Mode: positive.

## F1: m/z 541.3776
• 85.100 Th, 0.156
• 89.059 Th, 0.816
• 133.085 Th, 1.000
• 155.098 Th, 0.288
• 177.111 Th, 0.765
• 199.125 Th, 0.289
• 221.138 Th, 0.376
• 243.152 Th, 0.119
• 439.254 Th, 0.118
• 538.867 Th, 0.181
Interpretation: Low-mass fragments fit 89.059 C4H9O2+, 85.100 C6H13+. Often a marker: 89.059 (polyethylene glycol unit); isomers are possible. No formula scored well. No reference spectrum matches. Retention 390 s.

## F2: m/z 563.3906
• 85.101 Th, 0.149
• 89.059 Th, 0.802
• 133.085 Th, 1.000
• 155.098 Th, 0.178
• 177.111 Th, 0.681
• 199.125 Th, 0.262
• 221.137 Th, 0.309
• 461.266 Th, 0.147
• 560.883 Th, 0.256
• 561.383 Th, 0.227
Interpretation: Low-mass fragments fit 89.059 C4H9O2+, 85.101 C6H13+. Often a marker: 89.059 (polyethylene glycol unit); isomers are possible. No formula scored well. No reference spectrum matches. Retention 390 s.

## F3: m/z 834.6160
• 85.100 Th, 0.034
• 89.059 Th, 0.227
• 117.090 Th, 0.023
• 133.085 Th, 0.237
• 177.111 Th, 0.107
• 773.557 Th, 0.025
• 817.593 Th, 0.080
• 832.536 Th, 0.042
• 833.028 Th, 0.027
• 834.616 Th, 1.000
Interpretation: Low-mass fragments fit 89.059 C4H9O2+, 85.100 C6H13+. Often a marker: 89.059 (polyethylene glycol unit); isomers are possible. No formula scored well. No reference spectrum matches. Retention 390 s.

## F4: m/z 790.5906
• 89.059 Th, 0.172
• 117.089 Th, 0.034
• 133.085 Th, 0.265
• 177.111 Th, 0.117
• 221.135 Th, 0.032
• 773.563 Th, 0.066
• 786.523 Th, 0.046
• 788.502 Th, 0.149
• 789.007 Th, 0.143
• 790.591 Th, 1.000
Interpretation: Low-mass fragments fit 89.059 C4H9O2+. Often a marker: 89.059 (polyethylene glycol unit); isomers are possible. No formula scored well. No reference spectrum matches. Retention 390 s.

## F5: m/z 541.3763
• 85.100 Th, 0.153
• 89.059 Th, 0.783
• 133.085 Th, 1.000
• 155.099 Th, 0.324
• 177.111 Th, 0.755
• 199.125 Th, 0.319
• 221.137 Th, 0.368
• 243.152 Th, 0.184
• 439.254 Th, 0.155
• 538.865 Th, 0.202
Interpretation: Low-mass fragments fit 89.059 C4H9O2+, 85.100 C6H13+. Often a marker: 89.059 (polyethylene glycol unit); isomers are possible. No formula scored well. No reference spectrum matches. Retention 391 s.

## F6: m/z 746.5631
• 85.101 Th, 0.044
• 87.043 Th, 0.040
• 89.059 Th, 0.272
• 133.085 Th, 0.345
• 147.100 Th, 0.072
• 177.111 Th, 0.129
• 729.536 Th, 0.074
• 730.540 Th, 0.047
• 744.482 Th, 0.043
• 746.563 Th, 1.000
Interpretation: Ion C37H80NO13+, likely [M+NH4]+ of C37H76O13; structure open. Retention 391 s.
Ranked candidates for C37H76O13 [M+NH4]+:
0.20 CCCCCCCCCCCCCOCCOCCOCCOCCOCCOCCOCCOCCOCCOCCOCCOCCO
0.80 something else
Fragment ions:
m/z 85.101 C6H13+
m/z 87.043 C4H7O2+
m/z 89.059 C4H9O2+
m/z 133.085 C6H13O3+
m/z 147.100 C7H15O3+
m/z 746.563 precursor

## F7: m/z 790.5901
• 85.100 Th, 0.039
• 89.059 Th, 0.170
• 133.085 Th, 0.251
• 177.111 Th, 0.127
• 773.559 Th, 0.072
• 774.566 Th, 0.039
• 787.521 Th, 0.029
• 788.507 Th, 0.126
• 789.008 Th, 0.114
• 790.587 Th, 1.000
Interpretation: Ion C39H84NO14+, likely [M+NH4]+ of C39H80O14; structure open. Retention 391 s.
Ranked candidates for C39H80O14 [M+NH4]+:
0.37 CCCCCCCCCCCCCOCCOCCOCCOCCOCCOCCOCCOCCOCCOCCOCCOCCOCCO
0.06 CC(C)CCCCCCCCCCOCCOCCOCCOCCOCCOCCOCCOCCOCCOCCOCCOCCOCCO
0.57 something else
Fragment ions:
m/z 85.100 C6H13+
m/z 89.059 C4H9O2+
m/z 133.085 C6H13O3+
m/z 773.559 C39H81O14+
m/z 790.587 precursor

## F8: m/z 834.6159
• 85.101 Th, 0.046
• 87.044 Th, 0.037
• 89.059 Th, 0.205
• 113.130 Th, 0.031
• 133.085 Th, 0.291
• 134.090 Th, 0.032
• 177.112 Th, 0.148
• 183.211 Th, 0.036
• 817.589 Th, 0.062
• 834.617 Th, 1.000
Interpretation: Low-mass fragments fit 89.059 C4H9O2+, 87.044 C4H7O2+, 85.101 C6H13+. Often a marker: 89.059 (polyethylene glycol unit); isomers are possible. No formula scored well. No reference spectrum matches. Retention 391 s.

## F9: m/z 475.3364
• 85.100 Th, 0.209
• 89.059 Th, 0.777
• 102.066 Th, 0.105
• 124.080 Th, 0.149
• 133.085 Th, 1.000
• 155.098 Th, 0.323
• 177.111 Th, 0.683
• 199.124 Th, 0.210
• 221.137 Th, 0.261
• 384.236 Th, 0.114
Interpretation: Low-mass fragments fit 89.059 C4H9O2+, 85.100 C6H13+. Often a marker: 89.059 (polyethylene glycol unit); isomers are possible. No formula scored well. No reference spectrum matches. Retention 392 s.

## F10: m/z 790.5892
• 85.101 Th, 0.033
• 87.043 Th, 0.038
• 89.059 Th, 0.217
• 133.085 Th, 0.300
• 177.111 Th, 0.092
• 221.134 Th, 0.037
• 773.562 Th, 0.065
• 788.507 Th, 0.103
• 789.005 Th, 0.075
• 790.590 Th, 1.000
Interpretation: Low-mass fragments fit 89.059 C4H9O2+, 87.043 C4H7O2+, 85.101 C6H13+. Often a marker: 89.059 (polyethylene glycol unit); isomers are possible. No formula scored well. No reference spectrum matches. Retention 392 s.

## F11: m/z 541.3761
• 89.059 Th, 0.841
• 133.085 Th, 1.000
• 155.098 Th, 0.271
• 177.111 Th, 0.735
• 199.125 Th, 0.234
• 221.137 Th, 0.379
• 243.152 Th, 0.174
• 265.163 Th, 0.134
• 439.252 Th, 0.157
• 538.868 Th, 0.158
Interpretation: Low-mass fragments fit 89.059 C4H9O2+. Often a marker: 89.059 (polyethylene glycol unit); isomers are possible. No formula scored well. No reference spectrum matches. Retention 392 s.

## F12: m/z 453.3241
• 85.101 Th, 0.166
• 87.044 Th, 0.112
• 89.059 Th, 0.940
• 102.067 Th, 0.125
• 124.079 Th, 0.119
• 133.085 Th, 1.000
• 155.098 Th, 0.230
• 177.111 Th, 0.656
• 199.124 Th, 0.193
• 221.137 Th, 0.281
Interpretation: Ion formula probably C26H45O6+. Retention 392 s.
Fragment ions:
m/z 85.101 C6H13+
m/z 87.044 C4H7O2+

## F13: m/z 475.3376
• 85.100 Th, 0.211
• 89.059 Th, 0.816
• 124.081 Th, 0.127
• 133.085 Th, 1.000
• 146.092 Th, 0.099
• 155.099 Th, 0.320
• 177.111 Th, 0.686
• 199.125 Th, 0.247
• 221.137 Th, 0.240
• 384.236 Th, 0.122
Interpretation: Low-mass fragments fit 89.059 C4H9O2+, 85.100 C6H13+. Often a marker: 89.059 (polyethylene glycol unit); isomers are possible. Candidate ion formulas, none certain: C24H47N2O7+ 0.08. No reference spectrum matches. Retention 393 s.

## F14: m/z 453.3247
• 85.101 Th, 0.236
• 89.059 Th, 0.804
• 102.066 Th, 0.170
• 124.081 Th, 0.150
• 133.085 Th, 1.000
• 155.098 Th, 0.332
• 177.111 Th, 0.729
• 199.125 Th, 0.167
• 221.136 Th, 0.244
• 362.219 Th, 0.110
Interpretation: Ion formula probably C26H45O6+. Retention 393 s.
Fragment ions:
m/z 85.101 C6H13+

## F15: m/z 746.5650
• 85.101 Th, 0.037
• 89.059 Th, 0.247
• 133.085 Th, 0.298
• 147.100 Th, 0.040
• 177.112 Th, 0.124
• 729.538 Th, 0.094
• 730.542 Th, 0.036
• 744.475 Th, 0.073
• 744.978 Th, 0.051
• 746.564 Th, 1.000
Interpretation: Low-mass fragments fit 89.059 C4H9O2+, 85.101 C6H13+. Often a marker: 89.059 (polyethylene glycol unit); isomers are possible. No formula scored well. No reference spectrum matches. Retention 393 s.

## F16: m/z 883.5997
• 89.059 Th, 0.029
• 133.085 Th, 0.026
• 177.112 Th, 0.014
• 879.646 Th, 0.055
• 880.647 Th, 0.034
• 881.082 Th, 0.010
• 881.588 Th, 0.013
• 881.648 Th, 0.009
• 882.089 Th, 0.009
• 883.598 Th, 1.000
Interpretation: Low-mass fragments fit 133.085 C6H13O3+, 89.059 C4H9O2+. Often a marker: 133.085 (polyethylene glycol unit), 89.059 (polyethylene glycol unit); isomers are possible. No formula scored well. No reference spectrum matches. Retention 393 s.

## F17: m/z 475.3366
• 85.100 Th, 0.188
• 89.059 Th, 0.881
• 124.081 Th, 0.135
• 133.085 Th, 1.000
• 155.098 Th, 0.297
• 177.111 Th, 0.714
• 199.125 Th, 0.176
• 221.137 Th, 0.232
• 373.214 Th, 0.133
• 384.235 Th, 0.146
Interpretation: Low-mass fragments fit 89.059 C4H9O2+, 85.100 C6H13+. Often a marker: 89.059 (polyethylene glycol unit); isomers are possible. No formula scored well. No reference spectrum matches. Retention 394 s.

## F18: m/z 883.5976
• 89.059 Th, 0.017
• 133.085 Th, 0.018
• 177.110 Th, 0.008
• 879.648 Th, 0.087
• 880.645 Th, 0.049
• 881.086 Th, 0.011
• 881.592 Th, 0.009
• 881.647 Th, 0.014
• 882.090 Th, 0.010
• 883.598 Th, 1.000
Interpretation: Low-mass fragments fit 133.085 C6H13O3+, 89.059 C4H9O2+. Often a marker: 133.085 (polyethylene glycol unit), 89.059 (polyethylene glycol unit); isomers are possible. No formula scored well. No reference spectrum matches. Retention 394 s.

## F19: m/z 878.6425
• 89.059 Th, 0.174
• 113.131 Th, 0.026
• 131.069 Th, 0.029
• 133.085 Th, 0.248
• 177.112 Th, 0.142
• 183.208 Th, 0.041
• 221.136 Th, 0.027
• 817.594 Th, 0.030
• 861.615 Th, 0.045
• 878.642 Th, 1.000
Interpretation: Low-mass fragments fit 133.085 C6H13O3+, 113.131 C8H17+, 89.059 C4H9O2+. Often a marker: 133.085 (polyethylene glycol unit), 89.059 (polyethylene glycol unit); isomers are possible. No formula scored well. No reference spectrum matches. Retention 394 s.

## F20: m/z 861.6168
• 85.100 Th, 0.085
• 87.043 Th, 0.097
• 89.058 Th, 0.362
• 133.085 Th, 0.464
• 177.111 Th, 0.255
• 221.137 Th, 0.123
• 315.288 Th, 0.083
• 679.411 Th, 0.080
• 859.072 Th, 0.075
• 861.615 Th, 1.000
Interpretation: Ion C43H89O16+, likely [M+H]+ of C43H88O16; structure open. Likely class: Organooxygen compounds. Retention 394 s.
Ranked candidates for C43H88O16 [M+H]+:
0.26 CCCCCCCCCCCCCOCCOCCOCCOCCOCCOCCOCCOCCOCCOCCOCCOCCOCCOCCOCCO
0.05 CC(C)CCCCCCCCCCOCCOCCOCCOCCOCCOCCOCCOCCOCCOCCOCCOCCOCCOCCOCCO
0.69 something else
Fragment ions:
m/z 85.100 C6H13+
m/z 87.043 C4H7O2+
m/z 89.058 C4H9O2+
m/z 133.085 C6H13O3+
m/z 221.137 C10H21O5+
m/z 315.288 C19H39O3+
m/z 861.615 precursor

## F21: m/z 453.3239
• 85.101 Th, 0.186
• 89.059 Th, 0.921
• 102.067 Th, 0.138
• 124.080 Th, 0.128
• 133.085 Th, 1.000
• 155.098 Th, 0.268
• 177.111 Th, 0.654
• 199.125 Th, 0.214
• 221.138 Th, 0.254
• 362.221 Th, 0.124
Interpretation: Ion formula probably C26H45O6+. Retention 394 s.
Fragment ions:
m/z 85.101 C6H13+

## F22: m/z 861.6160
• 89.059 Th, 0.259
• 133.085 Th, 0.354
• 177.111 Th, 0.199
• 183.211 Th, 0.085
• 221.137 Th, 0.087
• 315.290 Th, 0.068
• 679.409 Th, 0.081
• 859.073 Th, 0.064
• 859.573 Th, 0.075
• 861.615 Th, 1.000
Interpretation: Low-mass fragments fit 89.059 C4H9O2+. Often a marker: 89.059 (polyethylene glycol unit); isomers are possible. No formula scored well. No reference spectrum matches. Retention 395 s.

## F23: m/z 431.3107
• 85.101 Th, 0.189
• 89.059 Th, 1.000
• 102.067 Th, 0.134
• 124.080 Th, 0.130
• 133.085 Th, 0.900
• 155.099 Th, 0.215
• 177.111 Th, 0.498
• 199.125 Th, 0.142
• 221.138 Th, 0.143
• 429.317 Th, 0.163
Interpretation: Low-mass fragments fit 89.059 C4H9O2+, 85.101 C6H13+. Often a marker: 89.059 (polyethylene glycol unit); isomers are possible. Candidate ion formulas, none certain: C22H43N2O6+ 0.16. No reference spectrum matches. Retention 395 s.

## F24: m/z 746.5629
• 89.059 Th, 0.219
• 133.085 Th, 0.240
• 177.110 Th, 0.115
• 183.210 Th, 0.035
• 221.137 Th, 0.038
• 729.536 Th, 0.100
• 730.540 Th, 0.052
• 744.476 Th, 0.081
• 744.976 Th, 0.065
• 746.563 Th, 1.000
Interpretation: Low-mass fragments fit 89.059 C4H9O2+. Often a marker: 89.059 (polyethylene glycol unit); isomers are possible. No formula scored well. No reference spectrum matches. Retention 396 s.

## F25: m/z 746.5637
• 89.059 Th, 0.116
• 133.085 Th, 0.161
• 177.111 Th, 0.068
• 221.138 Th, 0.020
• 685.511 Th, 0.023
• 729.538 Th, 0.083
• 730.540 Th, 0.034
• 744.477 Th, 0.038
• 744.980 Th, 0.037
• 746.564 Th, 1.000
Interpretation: Low-mass fragments fit 89.059 C4H9O2+. Often a marker: 89.059 (polyethylene glycol unit); isomers are possible. No formula scored well. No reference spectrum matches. Retention 396 s.

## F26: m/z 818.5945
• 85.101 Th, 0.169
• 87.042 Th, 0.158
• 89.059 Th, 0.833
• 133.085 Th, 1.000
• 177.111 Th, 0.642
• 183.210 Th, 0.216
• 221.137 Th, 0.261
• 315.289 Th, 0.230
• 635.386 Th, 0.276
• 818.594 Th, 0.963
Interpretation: Low-mass fragments fit 89.059 C4H9O2+, 87.042 C4H7O2+, 85.101 C6H13+. Often a marker: 89.059 (polyethylene glycol unit); isomers are possible. No formula scored well. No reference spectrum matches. Retention 397 s.

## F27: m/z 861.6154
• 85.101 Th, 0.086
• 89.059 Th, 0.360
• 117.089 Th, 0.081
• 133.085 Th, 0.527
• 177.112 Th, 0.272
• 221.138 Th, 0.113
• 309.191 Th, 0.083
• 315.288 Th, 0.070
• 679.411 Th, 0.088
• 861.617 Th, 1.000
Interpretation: Low-mass fragments fit 89.059 C4H9O2+, 85.101 C6H13+. Often a marker: 89.059 (polyethylene glycol unit); isomers are possible. No formula scored well. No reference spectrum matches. Retention 397 s.

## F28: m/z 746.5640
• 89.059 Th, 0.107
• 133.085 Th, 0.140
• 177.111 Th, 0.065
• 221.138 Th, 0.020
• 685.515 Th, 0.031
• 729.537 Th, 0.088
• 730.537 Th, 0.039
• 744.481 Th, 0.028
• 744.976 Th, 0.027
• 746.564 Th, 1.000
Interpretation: Low-mass fragments fit 89.059 C4H9O2+. Often a marker: 89.059 (polyethylene glycol unit); isomers are possible. No formula scored well. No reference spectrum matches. Retention 397 s.

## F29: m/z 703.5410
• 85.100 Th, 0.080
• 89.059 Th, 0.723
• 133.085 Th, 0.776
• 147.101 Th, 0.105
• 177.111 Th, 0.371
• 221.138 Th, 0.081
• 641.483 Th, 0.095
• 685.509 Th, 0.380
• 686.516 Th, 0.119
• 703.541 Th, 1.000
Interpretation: Low-mass fragments fit 147.101 C7H15O3+, 89.059 C4H9O2+, 85.100 C6H13+. Often a marker: 89.059 (polyethylene glycol unit); isomers are possible. No formula scored well. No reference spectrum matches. Retention 397 s.

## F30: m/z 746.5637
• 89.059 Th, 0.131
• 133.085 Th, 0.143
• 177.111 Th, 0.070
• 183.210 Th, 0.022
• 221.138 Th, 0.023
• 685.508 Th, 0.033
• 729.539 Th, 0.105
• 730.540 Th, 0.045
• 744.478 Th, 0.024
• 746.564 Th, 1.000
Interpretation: Low-mass fragments fit 89.059 C4H9O2+. Often a marker: 89.059 (polyethylene glycol unit); isomers are possible. No formula scored well. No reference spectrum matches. Retention 398 s.

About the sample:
Source: Homo sapiens
Instrument: maXis
Study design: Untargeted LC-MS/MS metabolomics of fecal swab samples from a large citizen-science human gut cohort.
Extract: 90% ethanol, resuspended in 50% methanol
Material: feces
Data set: AmericanGut3K dataset
